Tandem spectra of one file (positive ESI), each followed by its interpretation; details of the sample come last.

dict(id="F1", precursor=212.0918, charge_state="1+", ions=[(81.0706, 100, "C6H9+"), (88.0764, 87, "C4H10NO+"), (67.0551, 71, "C5H7+"), (93.0706, 67, "C7H9+"), (91.0548, 51, "C7H7+"), (98.0608, 47, "C5H8NO+"), (149.1330, 47), (107.0861, 42, "C8H11+"), (194.0822, 36, "C10H12NO3+ (loss of H2O)"), (212.0919, 35, "C10H14NO4+ (precursor)"), (79.0550, 33, "C6H7+"), (83.0863, 33, "C6H11+"), (95.0863, 29, "C7H11+"), (69.0707, 27, "C5H9+"), (133.1019, 25), (135.1172, 24), (121.1017, 23, "C9H13+ (loss of CHNO4)"), (81.0342, 21, "C5H5O+"), (185.0715, 21), (195.1379, 21), (177.1029, 20), (138.0914, 20, "C8H12NO+ (loss of C2H2O3)")])
Annotation: Ion C10H14NO4+, likely [M+H]+ of C10H13NO4; structure open. Confidence 0.72. Retention time: 16.3 min.

dict(id="F2", precursor=831.2842, charge_state="1+", ions=[(831.2856, 100, "C42H48NaO16+ (precursor)"), (175.0371, 69, "C8H8NaO3+"), (453.1534, 8, "C23H26NaO8+"), (176.0411, 5), (439.1372, 4), (621.2010, 2), (440.1490, 2), (635.2108, 2), (636.2125, 1), (205.0493, 1)])
Annotation: Ion C42H48NaO16+, likely [M+Na]+ of C42H48O16; structure open. Confidence 0.83. Retention time: 16.5 min.
Structure candidates for C42H48O16 [M+Na]+, most likely first: COc1cc(C(=O)C(CO)Oc2c(OC)cc(C3OCC4C(c5cc(OC)c(OC(CO)C(O)c6ccc(O)c(OC)c6)c(OC)c5)OCC34)cc2OC)ccc1O (in silico) (0.07); COc1cc(C(=O)C(CO)Oc2ccc(C(O)C(CO)Oc3c(OC)cc(C4OCC5C(c6cc(OC)c(O)c(OC)c6)OCC45)cc3OC)cc2OC)ccc1O (in silico) (0.03); COc1cc(C(=O)C(CO)Oc2c(OC)cc(C3OCC4C(c5cc(OC)c(OC(CO)C(O)c6cccc(O)c6OC)c(OC)c5)OCC34)cc2OC)ccc1O (in silico) (0.03); none of these (0.87)

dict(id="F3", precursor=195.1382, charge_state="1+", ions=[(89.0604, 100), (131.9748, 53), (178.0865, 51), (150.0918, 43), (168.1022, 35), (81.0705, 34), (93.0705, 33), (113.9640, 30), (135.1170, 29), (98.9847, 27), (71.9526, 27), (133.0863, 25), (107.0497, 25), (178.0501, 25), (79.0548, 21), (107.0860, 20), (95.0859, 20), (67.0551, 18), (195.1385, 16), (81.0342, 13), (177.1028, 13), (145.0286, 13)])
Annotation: Ion formula C12H19O2+; adduct and structure open. May be an in-source fragment. Retention time: 15.8 min.

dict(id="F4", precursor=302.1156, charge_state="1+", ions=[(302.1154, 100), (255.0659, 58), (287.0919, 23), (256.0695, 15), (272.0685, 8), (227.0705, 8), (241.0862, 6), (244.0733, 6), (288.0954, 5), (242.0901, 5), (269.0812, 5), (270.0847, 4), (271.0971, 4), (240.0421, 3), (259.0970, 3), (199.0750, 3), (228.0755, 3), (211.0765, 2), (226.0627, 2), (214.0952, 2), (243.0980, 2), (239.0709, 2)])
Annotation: Reads as metal adduct ion. Confidence 0.55. Retention time: 15.8 min.

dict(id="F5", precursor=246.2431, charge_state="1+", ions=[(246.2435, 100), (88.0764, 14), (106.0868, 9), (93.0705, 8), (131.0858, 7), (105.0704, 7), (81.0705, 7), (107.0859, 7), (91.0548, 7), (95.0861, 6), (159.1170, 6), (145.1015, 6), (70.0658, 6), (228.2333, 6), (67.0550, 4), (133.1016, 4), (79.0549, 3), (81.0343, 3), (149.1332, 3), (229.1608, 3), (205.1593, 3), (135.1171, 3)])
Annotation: Ion formula C14H32NO2+; adduct and structure open. This scan alone may not settle the call. Retention time: 15.9 min.

dict(id="F6", precursor=114.0918, charge_state="1+", ions=[(114.0919, 100, "C6H12NO+ (precursor)"), (79.0550, 6, "C6H7+ (loss of H2O + NH3)"), (96.0816, 5, "C6H10N+ (loss of H2O)"), (69.0707, 4, "C5H9+ (loss of CH3NO)"), (97.0655, 3, "C6H9O+ (loss of NH3)"), (68.0504, 2, "C4H6N+ (loss of C2H6O)"), (86.0608, 2, "C4H8NO+ (loss of C2H4)"), (96.0450, 1), (70.0659, 1, "C4H8N+ (loss of C2H4O)"), (72.0816, 1, "C4H10N+ (loss of C2H2O)"), (55.0551, 1, "C4H7+ (loss of C2H5NO)"), (69.0342, 1, "C4H5O+ (loss of C2H7N)")])
Annotation: Ion C6H12NO+, likely [M+H]+ of C6H11NO; structure open. Confidence 0.87. Retention time: 16.3 min.
Structure candidates for C6H11NO [M+H]+, most likely first: Caprolactam, OC1=NCCCCC1 (0.35); none of these (0.65)

dict(id="F7", precursor=466.2443, charge_state="1+", ions=[(193.0866, 100, "C11H13O3+"), (209.0815, 71, "C11H13O4+"), (466.2483, 24, "C24H36NO8+ (precursor)"), (133.0650, 16, "C9H9O+"), (177.0548, 14, "C10H9O3+"), (194.0902, 13), (165.0915, 12, "C10H13O2+"), (210.0847, 12), (149.0600, 12, "C9H9O2+"), (105.0703, 10, "C8H9+"), (118.0418, 10), (121.0653, 6, "C8H9O+"), (181.0864, 5, "C10H13O3+"), (124.0528, 4), (107.0498, 4), (95.0861, 3), (203.0528, 3), (79.0548, 3), (363.1882, 3), (91.0549, 3), (150.0678, 3), (103.0549, 3)])
Annotation: Tentative composition C24H36NO8+. Confidence 0.60. Retention time: 16.8 min.

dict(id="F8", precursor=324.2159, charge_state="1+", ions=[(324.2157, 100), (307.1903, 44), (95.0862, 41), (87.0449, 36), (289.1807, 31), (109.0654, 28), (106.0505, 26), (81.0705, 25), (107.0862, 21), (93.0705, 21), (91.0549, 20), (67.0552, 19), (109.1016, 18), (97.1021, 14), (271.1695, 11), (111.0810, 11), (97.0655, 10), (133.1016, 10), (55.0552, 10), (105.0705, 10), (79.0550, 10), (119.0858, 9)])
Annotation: Precursor loses NH3 to 307.1903, H2O + NH3 to 289.1807. Small ions: 133.1016 C10H13+, 119.0858 C9H11+, 111.0810 C7H11O+, 109.1016 C8H13+, 109.0654 C7H9O+, 107.0862 C8H11+, 106.0505 C3H8NO3+, 105.0705 C8H9+, 97.1021 C7H13+, 97.0655 C6H9O+, 95.0862 C7H11+, 93.0705 C7H9+, 91.0549 C7H7+, 87.0449 C4H7O2+, 81.0705 C6H9+, 79.0550 C6H7+. Often a marker: 91.0549 (benzyl or tropylium); isomers are possible. Retention time: 16.3 min.

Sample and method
Organism: Cyrtopodium glutiniferum
Instrument: Q Exactive Plus
Preparation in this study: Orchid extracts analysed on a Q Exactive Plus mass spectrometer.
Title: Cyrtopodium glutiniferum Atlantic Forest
